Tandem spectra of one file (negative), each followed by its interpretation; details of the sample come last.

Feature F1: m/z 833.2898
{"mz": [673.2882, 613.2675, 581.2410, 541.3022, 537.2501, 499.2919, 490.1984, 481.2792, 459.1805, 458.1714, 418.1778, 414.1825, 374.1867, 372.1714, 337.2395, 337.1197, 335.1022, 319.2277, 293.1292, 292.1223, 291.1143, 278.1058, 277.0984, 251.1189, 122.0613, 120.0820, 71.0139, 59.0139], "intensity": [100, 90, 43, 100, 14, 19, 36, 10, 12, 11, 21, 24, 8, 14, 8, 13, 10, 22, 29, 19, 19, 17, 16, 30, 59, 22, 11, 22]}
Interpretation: Low-mass fragments fit 122.0613 C7H8NO-, 120.0820 C8H10N-, 71.0139 C3H3O2-, 59.0139 C2H3O2-. Formula: undetermined. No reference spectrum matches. Collision energy 27.5.

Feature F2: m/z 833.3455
{"mz": [583.3137, 542.3065, 541.3022, 499.2921, 481.2795, 337.2384, 319.2279, 59.0139], "intensity": [3, 8, 100, 10, 4, 6, 21, 9], "annotation": ["", "", "C28H45O10-", "C26H43O9-", "", "C20H33O4-", "C20H31O3-", "C2H3O2-"]}
Interpretation: Ion formula probably C38H57O20-. (p = 0.51). Collision energy 27.5.

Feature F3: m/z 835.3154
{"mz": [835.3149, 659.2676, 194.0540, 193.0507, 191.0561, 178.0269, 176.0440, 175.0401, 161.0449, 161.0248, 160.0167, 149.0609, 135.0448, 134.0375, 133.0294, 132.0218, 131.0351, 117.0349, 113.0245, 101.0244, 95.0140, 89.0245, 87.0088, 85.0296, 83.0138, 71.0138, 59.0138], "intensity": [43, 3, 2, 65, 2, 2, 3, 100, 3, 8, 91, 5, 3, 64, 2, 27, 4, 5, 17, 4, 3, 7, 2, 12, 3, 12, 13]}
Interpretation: Low-mass fragments fit 113.0245 C5H5O3-, 89.0245 C3H5O3-, 85.0296 C4H5O2-, 71.0138 C3H3O2-, 59.0138 C2H3O2-. Often a marker: 113.0245 (hexuronic acid or hexose fragment); isomers are possible. Formula: undetermined. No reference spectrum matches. Collision energy 27.5.

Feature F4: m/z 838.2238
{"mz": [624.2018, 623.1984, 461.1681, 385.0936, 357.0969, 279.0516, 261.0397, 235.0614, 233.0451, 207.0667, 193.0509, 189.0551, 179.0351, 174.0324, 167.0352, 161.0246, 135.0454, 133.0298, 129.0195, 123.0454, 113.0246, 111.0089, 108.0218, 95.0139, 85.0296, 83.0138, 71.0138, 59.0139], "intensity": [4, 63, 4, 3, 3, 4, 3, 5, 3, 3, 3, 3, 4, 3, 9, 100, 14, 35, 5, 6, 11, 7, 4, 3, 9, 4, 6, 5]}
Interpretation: Low-mass fragments fit 123.0454 C7H7O2-, 113.0246 C5H5O3-, 111.0089 C5H3O3-, 85.0296 C4H5O2-, 71.0138 C3H3O2-. Formula: undetermined. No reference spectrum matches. Collision energy 27.5.

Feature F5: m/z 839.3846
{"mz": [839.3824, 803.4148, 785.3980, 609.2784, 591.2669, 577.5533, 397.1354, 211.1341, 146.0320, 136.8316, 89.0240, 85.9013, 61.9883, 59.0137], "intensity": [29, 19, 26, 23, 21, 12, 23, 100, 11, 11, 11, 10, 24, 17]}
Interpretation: Low-mass fragments fit 89.0240 C3H5O3-, 59.0137 C2H3O2-. Formula: undetermined. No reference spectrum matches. Collision energy 27.5.

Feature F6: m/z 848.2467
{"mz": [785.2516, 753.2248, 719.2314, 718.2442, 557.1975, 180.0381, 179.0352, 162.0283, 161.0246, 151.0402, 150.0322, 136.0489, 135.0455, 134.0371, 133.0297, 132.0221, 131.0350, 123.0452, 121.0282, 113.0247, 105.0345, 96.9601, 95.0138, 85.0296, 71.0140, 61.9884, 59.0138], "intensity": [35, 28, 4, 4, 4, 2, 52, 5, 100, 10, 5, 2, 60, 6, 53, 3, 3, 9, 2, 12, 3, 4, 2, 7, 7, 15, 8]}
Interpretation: Low-mass fragments fit 123.0452 C7H7O2-, 113.0247 C5H5O3-, 85.0296 C4H5O2-, 71.0140 C3H3O2-, 59.0138 C2H3O2-. Formula: undetermined. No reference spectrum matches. Collision energy 27.5.

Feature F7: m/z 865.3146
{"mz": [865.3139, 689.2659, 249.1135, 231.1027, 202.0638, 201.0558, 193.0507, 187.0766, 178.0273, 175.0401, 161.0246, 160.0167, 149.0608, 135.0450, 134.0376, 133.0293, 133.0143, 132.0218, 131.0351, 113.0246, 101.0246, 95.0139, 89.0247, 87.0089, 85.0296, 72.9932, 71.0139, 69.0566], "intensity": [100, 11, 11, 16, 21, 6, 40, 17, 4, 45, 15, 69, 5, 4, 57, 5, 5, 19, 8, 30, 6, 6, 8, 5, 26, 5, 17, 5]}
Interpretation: Low-mass fragments fit 131.0351 C5H7O4-, 113.0246 C5H5O3-, 101.0246 C4H5O3-, 95.0139 C5H3O2-, 89.0247 C3H5O3-, 87.0089 C3H3O3-, 85.0296 C4H5O2-, 72.9932 C2HO3-, 71.0139 C3H3O2-. Often a marker: 113.0246 (hexuronic acid or hexose fragment); isomers are possible. Formula: undetermined. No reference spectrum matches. Collision energy 27.5.

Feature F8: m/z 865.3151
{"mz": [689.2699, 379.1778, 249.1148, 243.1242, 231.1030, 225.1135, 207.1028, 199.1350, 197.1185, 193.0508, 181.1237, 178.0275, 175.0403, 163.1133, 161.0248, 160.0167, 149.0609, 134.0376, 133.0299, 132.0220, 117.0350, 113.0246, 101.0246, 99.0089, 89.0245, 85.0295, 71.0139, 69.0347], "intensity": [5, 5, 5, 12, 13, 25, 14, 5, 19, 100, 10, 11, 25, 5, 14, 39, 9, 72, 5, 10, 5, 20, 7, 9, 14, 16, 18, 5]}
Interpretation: Low-mass fragments fit 163.1133 C11H15O-, 113.0246 C5H5O3-, 101.0246 C4H5O3-, 99.0089 C4H3O3-, 89.0245 C3H5O3-, 85.0295 C4H5O2-, 71.0139 C3H3O2-. Often a marker: 113.0246 (hexuronic acid or hexose fragment); isomers are possible. Formula: undetermined. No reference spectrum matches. Collision energy 27.5.

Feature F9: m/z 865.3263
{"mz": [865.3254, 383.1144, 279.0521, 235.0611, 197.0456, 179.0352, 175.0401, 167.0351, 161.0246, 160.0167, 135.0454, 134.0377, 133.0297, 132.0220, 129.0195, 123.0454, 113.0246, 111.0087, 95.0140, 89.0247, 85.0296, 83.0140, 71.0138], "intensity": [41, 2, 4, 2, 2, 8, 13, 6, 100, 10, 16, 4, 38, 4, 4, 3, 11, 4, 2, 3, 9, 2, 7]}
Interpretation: Low-mass fragments fit 113.0246 C5H5O3-, 85.0296 C4H5O2-, 71.0138 C3H3O2-. Formula: undetermined. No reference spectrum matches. Collision energy 27.5.

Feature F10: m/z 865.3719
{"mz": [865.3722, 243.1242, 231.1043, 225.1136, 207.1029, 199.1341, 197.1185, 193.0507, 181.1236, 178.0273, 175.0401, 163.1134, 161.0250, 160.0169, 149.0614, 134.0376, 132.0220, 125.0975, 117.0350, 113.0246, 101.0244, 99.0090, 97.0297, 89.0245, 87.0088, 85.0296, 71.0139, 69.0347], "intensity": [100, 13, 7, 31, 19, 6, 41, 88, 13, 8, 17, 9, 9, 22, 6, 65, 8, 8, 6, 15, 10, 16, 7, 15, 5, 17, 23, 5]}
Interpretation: Low-mass fragments fit 163.1134 C11H15O-, 125.0975 C8H13O-, 113.0246 C5H5O3-, 101.0244 C4H5O3-, 99.0090 C4H3O3-, 97.0297 C5H5O2-, 89.0245 C3H5O3-, 87.0088 C3H3O3-, 85.0296 C4H5O2-, 71.0139 C3H3O2-, 69.0347 C4H5O-. Often a marker: 113.0246 (hexuronic acid or hexose fragment), 89.0245 (lactate); isomers are possible. Formula: undetermined. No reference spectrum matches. Collision energy 27.5.

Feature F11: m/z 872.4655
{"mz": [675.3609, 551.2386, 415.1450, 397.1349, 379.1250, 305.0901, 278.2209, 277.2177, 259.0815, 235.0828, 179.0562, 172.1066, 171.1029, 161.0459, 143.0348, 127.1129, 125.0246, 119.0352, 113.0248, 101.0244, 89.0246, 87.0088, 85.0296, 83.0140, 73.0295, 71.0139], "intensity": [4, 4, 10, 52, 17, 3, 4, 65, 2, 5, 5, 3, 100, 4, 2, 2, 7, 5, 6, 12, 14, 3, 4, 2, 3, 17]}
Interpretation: Low-mass fragments fit 171.1029 C9H15O3-, 125.0246 C6H5O3-, 113.0248 C5H5O3-, 101.0244 C4H5O3-, 89.0246 C3H5O3-, 71.0139 C3H3O2-. Formula: undetermined. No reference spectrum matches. Collision energy 27.5.

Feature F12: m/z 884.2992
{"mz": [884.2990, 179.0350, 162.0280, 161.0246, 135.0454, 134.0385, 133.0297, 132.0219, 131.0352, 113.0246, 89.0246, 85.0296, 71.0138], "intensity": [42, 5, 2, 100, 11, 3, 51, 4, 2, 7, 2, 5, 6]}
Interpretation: Low-mass fragments fit 113.0246 C5H5O3-, 85.0296 C4H5O2-, 71.0138 C3H3O2-. Formula: undetermined. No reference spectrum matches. Collision energy 27.5.

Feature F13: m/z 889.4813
{"mz": [675.3551, 569.2457, 551.2332, 415.1450, 397.1348, 379.1248, 305.0885, 287.0772, 278.2208, 277.2176, 235.0835, 179.0568, 171.1029, 161.0459, 143.0351, 125.0247, 119.0355, 113.0244, 101.0245, 97.0298, 89.0245, 87.0091, 85.0297, 83.0139, 73.0294, 71.0138, 61.9884], "intensity": [2, 4, 3, 6, 38, 13, 2, 3, 2, 56, 5, 3, 100, 4, 2, 5, 3, 8, 11, 3, 12, 4, 5, 2, 3, 17, 5], "annotation": ["", "C24H41O15-", "", "C15H27O13-", "C15H25O12-", "C15H23O11-", "", "", "", "C18H29O2-", "C9H15O7-", "", "C9H15O3-", "C6H9O5-", "", "C6H5O3-", "", "C5H5O3-", "C4H5O3-", "", "C3H5O3-", "", "C4H5O2-", "", "", "C3H3O2-", ""]}
Interpretation: Ion formula probably C44H73O18-. (p = 0.64). Collision energy 27.5.

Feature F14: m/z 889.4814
{"mz": [551.2338, 415.1473, 397.1353, 379.1266, 278.2190, 277.2176, 235.0819, 227.0286, 212.8228, 179.0562, 171.1029, 161.0460, 143.0338, 125.0246, 119.0353, 113.0245, 110.0570, 101.0243, 93.9975, 89.0245, 85.0293, 71.0139, 61.9883], "intensity": [5, 7, 41, 10, 4, 67, 8, 3, 5, 5, 100, 4, 4, 5, 3, 4, 3, 16, 3, 16, 7, 18, 13], "annotation": ["C24H39O14-", "C15H27O13-", "C15H25O12-", "", "", "C18H29O2-", "C9H15O7-", "", "", "C6H11O6-", "C9H15O3-", "C6H9O5-", "", "C6H5O3-", "", "C5H5O3-", "", "C4H5O3-", "", "C3H5O3-", "C4H5O2-", "C3H3O2-", ""]}
Interpretation: Ion formula probably C44H73O18-. (p = 0.64). Collision energy 27.5.

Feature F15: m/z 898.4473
{"mz": [811.3957, 810.3958, 681.3358, 510.2287, 374.1808, 323.1717, 274.1201, 273.1363, 256.1087, 252.1363, 242.0922, 203.0831, 170.0939, 163.0507, 161.0249, 160.0777, 158.0615, 154.0695, 153.0672, 139.0519, 125.0722, 125.0358, 113.0723, 111.0200, 99.0202, 84.0090, 73.0407, 71.0248], "intensity": [12, 100, 45, 4, 5, 5, 3, 3, 3, 13, 3, 12, 23, 3, 5, 4, 3, 3, 68, 4, 5, 3, 7, 4, 8, 5, 9, 4], "annotation": ["", "C42H52N9O8- (loss of C4H8O2)", "", "", "C13H24N7O6-", "C14H27O8-", "", "", "", "C12H18N3O3-", "", "C11H11N2O2-", "C7H12N3O2-", "", "C9H5O3-", "C10H10NO-", "", "", "C7H9N2O2-", "", "C6H9N2O-", "", "C5H9N2O-", "", "C3H3N2O2-", "C3H2NO2-", "C2H5N2O-", ""]}
Interpretation: Ion formula probably C46H60N9O10-. (p = 0.51). Collision energy 27.5.

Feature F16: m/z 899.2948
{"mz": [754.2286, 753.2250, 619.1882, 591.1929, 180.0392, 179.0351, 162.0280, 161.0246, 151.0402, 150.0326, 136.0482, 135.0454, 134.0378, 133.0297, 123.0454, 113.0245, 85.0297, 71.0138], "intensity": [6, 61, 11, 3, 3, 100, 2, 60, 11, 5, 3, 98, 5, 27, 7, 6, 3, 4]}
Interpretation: Low-mass fragments fit 123.0454 C7H7O2-, 113.0245 C5H5O3-. Formula: undetermined. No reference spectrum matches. Collision energy 27.5.

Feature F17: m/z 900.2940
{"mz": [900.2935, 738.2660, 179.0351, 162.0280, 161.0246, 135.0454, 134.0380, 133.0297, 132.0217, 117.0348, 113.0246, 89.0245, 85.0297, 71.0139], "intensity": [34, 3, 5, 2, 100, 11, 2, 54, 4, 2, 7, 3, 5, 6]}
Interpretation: Low-mass fragments fit 113.0246 C5H5O3-, 85.0297 C4H5O2-, 71.0139 C3H3O2-. Formula: undetermined. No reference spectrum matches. Collision energy 27.5.

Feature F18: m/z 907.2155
{"mz": [565.1205, 389.0729, 371.0621, 367.0679, 327.0716, 323.0780, 261.0771, 197.0457, 193.0508, 191.0202, 175.0403, 173.0093, 160.0166, 153.0561, 149.0612, 147.0306, 134.0376, 129.0195, 121.0297, 111.0089, 85.0295, 83.0138, 71.0139], "intensity": [9, 6, 29, 8, 4, 8, 4, 34, 10, 7, 6, 24, 3, 9, 3, 9, 13, 52, 15, 13, 100, 5, 2], "annotation": ["C25H25O15-", "C15H17O12-", "C15H15O11-", "C16H15O10-", "C14H15O9-", "C15H15O8-", "C14H13O5-", "C9H9O5-", "C10H9O4-", "C6H7O7-", "C10H7O3-", "C6H5O6-", "", "C8H9O3-", "", "C5H7O5-", "C8H6O2-•", "C5H5O4-", "C7H5O2-", "C5H3O3-", "C4H5O2-", "C4H3O2-", ""]}
Interpretation: Ion formula probably C40H43O24-. (p = 0.80). Collision energy 27.5.

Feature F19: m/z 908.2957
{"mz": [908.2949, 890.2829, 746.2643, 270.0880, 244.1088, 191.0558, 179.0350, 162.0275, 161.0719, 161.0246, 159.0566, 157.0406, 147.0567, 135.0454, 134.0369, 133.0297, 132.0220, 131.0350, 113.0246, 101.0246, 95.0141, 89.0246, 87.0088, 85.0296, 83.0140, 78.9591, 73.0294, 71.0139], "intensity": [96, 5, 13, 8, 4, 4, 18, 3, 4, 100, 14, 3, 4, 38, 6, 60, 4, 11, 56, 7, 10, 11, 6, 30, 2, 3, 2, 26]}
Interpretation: Low-mass fragments fit 131.0350 C5H7O4-, 113.0246 C5H5O3-, 101.0246 C4H5O3-, 95.0141 C5H3O2-, 89.0246 C3H5O3-, 87.0088 C3H3O3-, 85.0296 C4H5O2-, 71.0139 C3H3O2-. Often a marker: 113.0246 (hexuronic acid or hexose fragment); isomers are possible. Formula: undetermined. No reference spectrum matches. Collision energy 27.5.

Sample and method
Organism listed for the study: Leonurus japonicus
MS platform: Q Exactive
Dataset: Reference metabolome of Leonurus japonicus, several tissues, redundant spectra removed
